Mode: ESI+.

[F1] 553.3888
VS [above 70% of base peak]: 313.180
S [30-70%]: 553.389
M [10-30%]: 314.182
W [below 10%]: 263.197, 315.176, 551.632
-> Ion C30H58NaO5S+, likely [M+Na]+ of C30H58O5S; structure open. It comes off at 10.7 min.
Peak formulas, by exact mass: 553.389 precursor; 313.180 C15H30NaO3S+; 263.197 C15H28NaO2+
Ranked candidates for C30H58O5S [M+Na]+: Didodecyl 3,3'-sulphinylbispropionate, CCCCCCCCCCCCOC(=O)CC[S+]([O-])CCC(=O)OCCCCCCCCCCCC 0.37; none of these 0.63

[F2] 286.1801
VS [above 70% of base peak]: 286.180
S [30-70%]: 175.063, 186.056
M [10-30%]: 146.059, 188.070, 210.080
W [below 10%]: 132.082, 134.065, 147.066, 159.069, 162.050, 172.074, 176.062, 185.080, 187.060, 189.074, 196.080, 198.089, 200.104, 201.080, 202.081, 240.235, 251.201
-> The ion is C18H24NO2+. This scan alone may not settle the call. It comes off at 10.8 min.

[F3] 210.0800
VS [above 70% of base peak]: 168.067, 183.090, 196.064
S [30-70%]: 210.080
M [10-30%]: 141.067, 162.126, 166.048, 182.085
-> Tentative composition C7H16NO4S+. This scan alone may not settle the call. Much of the strong signal is not assigned to this ion. It comes off at 10.8 min.

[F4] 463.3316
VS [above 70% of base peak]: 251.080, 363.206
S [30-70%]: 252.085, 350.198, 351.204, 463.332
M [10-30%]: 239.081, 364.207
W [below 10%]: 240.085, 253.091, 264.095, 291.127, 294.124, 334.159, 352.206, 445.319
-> The ion is C30H43N2O2+. This scan alone may not settle the call. It comes off at 10.9 min.

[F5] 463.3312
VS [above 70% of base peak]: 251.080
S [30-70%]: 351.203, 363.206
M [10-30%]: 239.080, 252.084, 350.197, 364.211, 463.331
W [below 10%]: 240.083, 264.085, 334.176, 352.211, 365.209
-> Ion C30H43N2O2+, likely [M+H]+ of C30H42N2O2; structure open. Class: Anthracenes. This scan alone may not settle the call. It comes off at 10.9 min.
Peak formulas, by exact mass: 463.331 precursor; 363.206 C23H27N2O2+ loss of C7H16; 350.197 C22H26N2O2+•; 251.080 C15H11N2O2+; 239.080 C14H11N2O2+
Ranked candidates for C30H42N2O2 [M+H]+: 1,4-bis(2-ethylhexylamino)anthracene-9,10-dione, CCCCC(CC)CNc1ccc(NCC(CC)CCCC)c2c1C(=O)c1ccccc1C2=O 0.13; 1,4-bis(octylamino)anthracene-9,10-dione, CCCCCCCCNc1ccc(NCCCCCCCC)c2c1C(=O)c1ccccc1C2=O 0.11; none of these 0.76

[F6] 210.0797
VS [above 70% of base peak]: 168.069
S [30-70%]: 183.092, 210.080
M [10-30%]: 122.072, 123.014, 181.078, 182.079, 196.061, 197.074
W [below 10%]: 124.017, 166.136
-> Tentative composition C7H16NO4S+. This spectrum alone may not be enough to confirm it. It comes off at 11.1 min.

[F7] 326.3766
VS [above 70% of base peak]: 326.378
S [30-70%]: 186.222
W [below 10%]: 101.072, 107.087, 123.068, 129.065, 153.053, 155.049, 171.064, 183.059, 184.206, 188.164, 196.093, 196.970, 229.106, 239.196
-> [M]+ of C22H48N; probably Didecyl-dimethylammonium, CCCCCCCCCC[N+](C)(C)CCCCCCCCCC or a near isomer. It comes off at 11.1 min.
Peak formulas, by exact mass: 326.378 precursor; 186.222 C12H28N+ loss of C10H20; 184.206 C12H26N+ loss of C10H22
Ranked candidates for C22H48N [M]+: Didecyl-dimethylammonium, CCCCCCCCCC[N+](C)(C)CCCCCCCCCC 0.34; none of these 0.66

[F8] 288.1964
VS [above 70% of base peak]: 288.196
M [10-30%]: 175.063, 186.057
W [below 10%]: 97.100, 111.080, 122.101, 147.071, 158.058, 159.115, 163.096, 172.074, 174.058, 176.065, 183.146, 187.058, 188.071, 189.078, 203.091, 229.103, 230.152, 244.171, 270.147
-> The ion is C18H26NO2+. This scan alone may not settle the call. It comes off at 11.1 min.

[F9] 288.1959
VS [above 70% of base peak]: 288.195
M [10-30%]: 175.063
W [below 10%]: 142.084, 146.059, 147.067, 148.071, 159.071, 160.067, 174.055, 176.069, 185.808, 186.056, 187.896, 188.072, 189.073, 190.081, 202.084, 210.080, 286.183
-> The ion is C18H26NO2+. This scan alone may not settle the call. It comes off at 11.1 min.

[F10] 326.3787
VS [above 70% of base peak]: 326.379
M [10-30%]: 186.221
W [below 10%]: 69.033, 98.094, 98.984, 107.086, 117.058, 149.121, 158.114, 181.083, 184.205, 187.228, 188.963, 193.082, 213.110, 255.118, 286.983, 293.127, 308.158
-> [M]+ of C22H48N; probably Didecyl-dimethylammonium, CCCCCCCCCC[N+](C)(C)CCCCCCCCCC or a near isomer. This scan alone may not settle the call. It comes off at 11.2 min.
Peak formulas, by exact mass: 326.379 precursor; 186.221 C12H28N+ loss of C10H20; 184.205 C12H26N+ loss of C10H22
Ranked candidates for C22H48N [M]+: Didecyl-dimethylammonium, CCCCCCCCCC[N+](C)(C)CCCCCCCCCC 0.86; none of these 0.14

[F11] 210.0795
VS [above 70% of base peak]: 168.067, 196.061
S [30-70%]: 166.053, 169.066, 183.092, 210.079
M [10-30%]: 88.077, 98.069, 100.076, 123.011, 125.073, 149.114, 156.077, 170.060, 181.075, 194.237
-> Tentative composition C7H16NO4S+. This spectrum alone may not be enough to confirm it. It comes off at 11.2 min.

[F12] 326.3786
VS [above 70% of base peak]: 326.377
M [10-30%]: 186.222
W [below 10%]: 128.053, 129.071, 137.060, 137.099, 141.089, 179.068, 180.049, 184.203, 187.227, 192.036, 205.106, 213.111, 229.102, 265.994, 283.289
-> [M]+ of C22H48N; probably Didecyl-dimethylammonium, CCCCCCCCCC[N+](C)(C)CCCCCCCCCC or a near isomer. This scan alone may not settle the call. It comes off at 11.3 min.
Peak formulas, by exact mass: 326.377 precursor; 186.222 C12H28N+ loss of C10H20
Ranked candidates for C22H48N [M]+: Didecyl-dimethylammonium, CCCCCCCCCC[N+](C)(C)CCCCCCCCCC 0.86; none of these 0.14

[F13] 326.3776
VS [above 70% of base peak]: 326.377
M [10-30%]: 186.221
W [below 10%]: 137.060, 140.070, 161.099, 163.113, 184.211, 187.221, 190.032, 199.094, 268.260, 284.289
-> [M]+ of C22H48N; a weak lead is Didecyl-dimethylammonium, CCCCCCCCCC[N+](C)(C)CCCCCCCCCC or something close to it. Class: Organonitrogen compounds. It comes off at 11.3 min.
Peak formulas, by exact mass: 326.377 precursor; 186.221 C12H28N+ loss of C10H20
Ranked candidates for C22H48N [M]+: Didecyl-dimethylammonium, CCCCCCCCCC[N+](C)(C)CCCCCCCCCC 0.62; none of these 0.38

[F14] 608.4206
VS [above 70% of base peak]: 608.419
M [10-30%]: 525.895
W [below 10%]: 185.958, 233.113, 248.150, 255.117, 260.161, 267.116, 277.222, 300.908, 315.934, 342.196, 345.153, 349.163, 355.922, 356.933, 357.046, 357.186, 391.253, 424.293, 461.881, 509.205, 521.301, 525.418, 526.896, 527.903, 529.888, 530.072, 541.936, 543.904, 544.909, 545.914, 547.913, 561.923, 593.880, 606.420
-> Tentative composition C36H60NNaO3P+. This ion alone may not settle the call. It comes off at 11.3 min.

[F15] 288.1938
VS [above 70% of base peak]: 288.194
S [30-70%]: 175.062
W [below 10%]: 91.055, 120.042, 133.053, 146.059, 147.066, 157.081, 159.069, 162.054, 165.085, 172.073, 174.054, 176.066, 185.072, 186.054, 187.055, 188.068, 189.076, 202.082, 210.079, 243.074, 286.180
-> The ion is C18H26NO2+. This scan alone may not settle the call. It comes off at 11.4 min.
Peak formulas, by exact mass: 288.194 precursor; 175.062 C10H9NO2+•; 174.054 C10H8NO2+ loss of C8H18; 162.054 C9H8NO2+ loss of C9H18; 146.059 C9H8NO+ loss of C9H18O; 91.055 C7H7+ loss of C11H19NO2

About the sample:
Organism: Pseudomonas aeruginosa
Mass spectrometer: impact
Medium: SCFM3 artificial sputum medium
Setting: static 24-well plate, 37 C
Time: 72 h
Strain: PAO1
Porcine gastric mucin % w/v: 0.5
Dataset: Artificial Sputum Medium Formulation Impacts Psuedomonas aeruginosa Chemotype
